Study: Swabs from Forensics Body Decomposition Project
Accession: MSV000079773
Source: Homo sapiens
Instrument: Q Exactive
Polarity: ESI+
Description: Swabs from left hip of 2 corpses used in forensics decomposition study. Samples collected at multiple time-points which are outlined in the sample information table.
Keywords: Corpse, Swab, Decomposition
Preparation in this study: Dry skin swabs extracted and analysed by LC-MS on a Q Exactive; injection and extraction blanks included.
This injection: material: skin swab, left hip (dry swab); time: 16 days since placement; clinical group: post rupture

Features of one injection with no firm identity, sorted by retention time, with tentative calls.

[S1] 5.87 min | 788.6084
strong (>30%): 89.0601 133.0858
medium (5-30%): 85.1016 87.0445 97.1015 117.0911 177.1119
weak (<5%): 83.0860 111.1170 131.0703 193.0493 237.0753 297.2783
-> Tentatively CCCCCCCCCCCCCCCCOCCOCCOCCOCCOCCOCCOCCOCCOCCOCCOCCOCCO or a related isomer (C40H82O13, [M+NH4]+). Class: Organooxygen compounds. Confidence 0.52.
Candidates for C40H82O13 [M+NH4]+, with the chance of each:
  CCCCCCCCCCCCCCCCOCCOCCOCCOCCOCCOCCOCCOCCOCCOCCOCCOCCO (38%)
  CCCCCCCCC(CCCCCC)COCCOCCOCCOCCOCCOCCOCCOCCOCCOCCOCCOCCO (5%)
  CCCCCCCCCCCCC(CC)COCCOCCOCCOCCOCCOCCOCCOCCOCCOCCOCCOCCO (4%)
  other (53%)
Assigned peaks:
  297.2783 C19H37O2+
  237.0753 C12H13O5+
  193.0493 C10H9O4+
  177.1119 C8H17O4+
  133.0858 C6H13O3+
  131.0703 C6H11O3+
  117.0911 C6H13O2+
  111.1170 C8H15+
  97.1015 C7H13+
  89.0601 C4H9O2+
  87.0445 C4H7O2+
  85.1016 C6H13+
  83.0860 C6H11+

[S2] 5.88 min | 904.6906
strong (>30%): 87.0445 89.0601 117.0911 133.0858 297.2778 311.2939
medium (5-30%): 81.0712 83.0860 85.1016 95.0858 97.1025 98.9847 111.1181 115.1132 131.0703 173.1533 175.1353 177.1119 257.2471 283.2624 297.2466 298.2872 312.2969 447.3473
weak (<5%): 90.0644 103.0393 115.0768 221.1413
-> C46H98NO15+; most likely C46H94O15 as [M+NH4]+. No structure assigned. This scan alone may not settle the call. Confidence 0.70.
Assigned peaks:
  447.3473 C28H47O4+
  311.2939 C20H39O2+
  297.2778 C19H37O2+
  283.2624 C18H35O2+
  257.2471 C16H33O2+
  177.1119 C8H17O4+
  173.1533 C10H21O2+
  133.0858 C6H13O3+
  131.0703 C6H11O3+
  117.0911 C6H13O2+
  103.0393 C4H7O3+
  95.0858 C7H11+
  89.0601 C4H9O2+
  87.0445 C4H7O2+
  85.1016 C6H13+
  83.0860 C6H11+

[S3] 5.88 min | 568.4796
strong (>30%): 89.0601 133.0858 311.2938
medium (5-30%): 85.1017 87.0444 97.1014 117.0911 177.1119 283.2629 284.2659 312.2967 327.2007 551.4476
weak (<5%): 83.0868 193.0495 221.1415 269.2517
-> Tentatively CCCCCCCCCCCCCCCCOCCOCCOCCOCCOCCOCCOCCO or a related isomer (C30H62O8, [M+NH4]+). Class: Organooxygen compounds. Confidence 0.67.
Candidates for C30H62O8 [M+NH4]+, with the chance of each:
  CCCCCCCCCCCCCCCCOCCOCCOCCOCCOCCOCCOCCO (67%)
  other (33%)
Assigned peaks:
  327.2007 C14H31O8+
  311.2938 C20H39O2+
  283.2629 C18H35O2+
  117.0911 C6H13O2+
  97.1014 C7H13+
  87.0444 C4H7O2+
  85.1017 C6H13+

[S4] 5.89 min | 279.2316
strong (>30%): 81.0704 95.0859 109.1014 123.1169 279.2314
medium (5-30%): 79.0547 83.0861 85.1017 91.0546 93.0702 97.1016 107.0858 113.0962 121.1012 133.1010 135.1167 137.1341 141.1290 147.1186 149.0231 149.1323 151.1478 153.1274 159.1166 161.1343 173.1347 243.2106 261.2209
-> Likely the lipid FA 18:3 (C18H30O2, [M+H]+). Confidence 0.82.
Assigned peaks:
  279.2314 precursor
  261.2209 C18H29O+ (H2O lost)
  243.2106 C18H27+ (2 H2O lost)
  153.1274 C10H17O+ (C8H14O lost)
  151.1478 C11H19+ (C7H12O2 lost)
  149.1323 C11H17+ (C7H14O2 lost)
  135.1167 C10H15+ (C8H16O2 lost)
  133.1010 C10H13+ (C8H18O2 lost)
  123.1169 C9H15+ (C9H16O2 lost)
  121.1012 C9H13+ (C9H18O2 lost)
  113.0962 C7H13O+ (C11H18O lost)
  109.1014 C8H13+ (C10H18O2 lost)
  107.0858 C8H11+ (C10H20O2 lost)
  97.1016 C7H13+ (C11H18O2 lost)
  95.0859 C7H11+ (C11H20O2 lost)
  93.0702 C7H9+ (C11H22O2 lost)
  91.0546 C7H7+ (C11H24O2 lost)
  85.1017 C6H13+ (C12H18O2 lost)
  83.0861 C6H11+ (C12H20O2 lost)
  81.0704 C6H9+ (C12H22O2 lost)
  79.0547 C6H7+

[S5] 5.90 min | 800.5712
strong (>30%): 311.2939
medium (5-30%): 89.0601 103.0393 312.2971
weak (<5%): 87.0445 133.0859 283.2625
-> [M+NH4]+ of C40H78O14; probably CCCCCCCCCCCCCCCCCC(=O)OCCOCCOCCOCCOCCOCCOCCOCCOCCOCCOCC(=O)O or a near isomer. Class: Carboxylic acids and derivatives. Confidence 0.74.
Candidates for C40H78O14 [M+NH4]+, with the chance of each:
  CCCCCCCCCCCCCCCCCC(=O)OCCOCCOCCOCCOCCOCCOCCOCCOCCOCCOCC(=O)O (74%)
  other (26%)
Assigned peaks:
  311.2939 C20H39O2+
  283.2625 C18H35O2+
  133.0859 C6H13O3+
  103.0393 C4H7O3+
  89.0601 C4H9O2+
  87.0445 C4H7O2+

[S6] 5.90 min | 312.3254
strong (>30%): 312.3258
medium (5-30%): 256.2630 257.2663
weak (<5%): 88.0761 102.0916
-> C20H42NO+; most likely C20H41NO as [M+H]+. No structure assigned. Confidence 0.99.
Candidates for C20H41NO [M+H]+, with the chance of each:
  Palmitamide, N-isobutyl-, CCCCCCCCCCCCCCCC(=O)NCC(C)C (9%)
  N-butylhexadecanamide, CCCCCCCCCCCCCCCC(=O)NCCCC (8%)
  other (83%)
Assigned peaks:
  312.3258 precursor
  256.2630 C16H34NO+ (C4H8 lost)
  102.0916 C5H12NO+
  88.0761 C4H10NO+

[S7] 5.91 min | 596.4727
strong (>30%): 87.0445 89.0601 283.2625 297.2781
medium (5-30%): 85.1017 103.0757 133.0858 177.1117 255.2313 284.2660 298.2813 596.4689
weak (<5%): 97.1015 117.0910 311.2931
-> C31H66NO9+; most likely C31H62O9 as [M+NH4]+. No structure assigned. This scan alone may not settle the call. Confidence 0.84.
Candidates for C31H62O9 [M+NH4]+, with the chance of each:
  CCCCCCCCCCCCCCCCC(=O)OCCOCCOCCOCCOCCOCCOCCO (in silico) (16%)
  other (84%)
Assigned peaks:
  596.4689 precursor
  311.2931 C20H39O2+
  297.2781 C19H37O2+
  283.2625 C18H35O2+
  255.2313 C16H31O2+
  117.0910 C6H13O2+
  103.0757 C5H11O2+
  97.1015 C7H13+
  87.0445 C4H7O2+
  85.1017 C6H13+

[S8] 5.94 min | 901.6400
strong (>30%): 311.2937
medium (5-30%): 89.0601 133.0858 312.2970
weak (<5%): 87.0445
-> Ion formula probably C46H93O16+. Confidence 0.62.
Candidates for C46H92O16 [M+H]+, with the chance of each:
  CCCCCCCCCCCCCCCCCC(=O)OCCOCCOCCOCCOCCOCCOCCOCCOCCOCCOCCOCCOCCOCCO (49%)
  other (51%)
Assigned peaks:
  311.2937 C20H39O2+
  133.0858 C6H13O3+
  89.0601 C4H9O2+
  87.0445 C4H7O2+

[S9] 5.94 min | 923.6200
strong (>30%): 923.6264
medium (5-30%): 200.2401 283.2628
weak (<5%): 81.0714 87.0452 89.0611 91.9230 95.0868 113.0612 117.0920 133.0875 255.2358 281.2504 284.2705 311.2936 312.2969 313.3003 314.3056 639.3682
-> Ion formula probably C46H92NaO16+. Another ion of the same compound would help confirm this.

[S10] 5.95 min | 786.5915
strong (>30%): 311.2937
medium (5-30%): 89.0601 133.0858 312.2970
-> Tentatively CCCCCCCCCCCCCCCCCC(=O)OCCOCCOCCOCCOCCOCCOCCOCCOCCOCCOCCO or a related isomer (C40H80O13, [M+NH4]+). Class: Fatty Acyls. Confidence 0.68.
Candidates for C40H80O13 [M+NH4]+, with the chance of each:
  CCCCCCCCCCCCCCCCCC(=O)OCCOCCOCCOCCOCCOCCOCCOCCOCCOCCOCCO (68%)
  other (32%)
Assigned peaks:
  311.2937 C20H39O2+
  133.0858 C6H13O3+
  89.0601 C4H9O2+

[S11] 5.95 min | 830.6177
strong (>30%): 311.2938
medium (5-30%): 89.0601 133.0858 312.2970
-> [M+NH4]+ of C42H84O14; probably CCCCCCCCCCCCCCCCCC(=O)OCCOCCOCCOCCOCCOCCOCCOCCOCCOCCOCCOCCO or a near isomer. Class: Fatty Acyls. Confidence 0.73.
Candidates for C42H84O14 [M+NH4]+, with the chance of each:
  CCCCCCCCCCCCCCCCCC(=O)OCCOCCOCCOCCOCCOCCOCCOCCOCCOCCOCCOCCO (73%)
  other (27%)
Assigned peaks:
  311.2938 C20H39O2+
  133.0858 C6H13O3+
  89.0601 C4H9O2+

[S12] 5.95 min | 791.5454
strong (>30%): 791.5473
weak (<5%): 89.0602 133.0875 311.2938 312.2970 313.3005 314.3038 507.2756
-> Ion formula C40H80NaO13+; adduct and structure open. Another ion of the same compound would help confirm this.

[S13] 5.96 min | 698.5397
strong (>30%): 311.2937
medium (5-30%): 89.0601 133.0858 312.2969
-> [M+NH4]+ of C36H72O11; probably CCCCCCCCCCCCCCCCCC(=O)OCCOCCOCCOCCOCCOCCOCCOCCOCCO or a near isomer. Class: Fatty Acyls. Confidence 0.74.
Candidates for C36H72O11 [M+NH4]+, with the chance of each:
  CCCCCCCCCCCCCCCCCC(=O)OCCOCCOCCOCCOCCOCCOCCOCCOCCO (74%)
  other (26%)
Assigned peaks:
  311.2937 C20H39O2+
  133.0858 C6H13O3+
  89.0601 C4H9O2+

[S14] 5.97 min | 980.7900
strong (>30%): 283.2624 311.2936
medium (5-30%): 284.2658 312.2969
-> Tentatively CCCCCCCCCCCCCCCCCC(=O)OCCOCCOCCOCCOCCOCCOCCOCCOCCOCCOC(=O)CCCCCCCCCCCCCCC or a related isomer (C54H106O13, [M+NH4]+). Class: Glycerolipids. Confidence 0.60.
Candidates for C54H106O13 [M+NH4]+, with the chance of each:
  CCCCCCCCCCCCCCCCCC(=O)OCCOCCOCCOCCOCCOCCOCCOCCOCCOCCOC(=O)CCCCCCCCCCCCCCC (60%)
  other (40%)
Assigned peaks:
  311.2936 C20H39O2+
  283.2624 C18H35O2+

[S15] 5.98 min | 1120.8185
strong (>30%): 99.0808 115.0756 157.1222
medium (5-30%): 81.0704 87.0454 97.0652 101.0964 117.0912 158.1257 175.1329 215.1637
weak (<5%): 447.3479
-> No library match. No formula scored well. Small ions: 117.0912 C6H13O2+, 101.0964 C6H13O+, 99.0808 C6H11O+, 97.0652 C6H9O+, 81.0704 C6H9+.
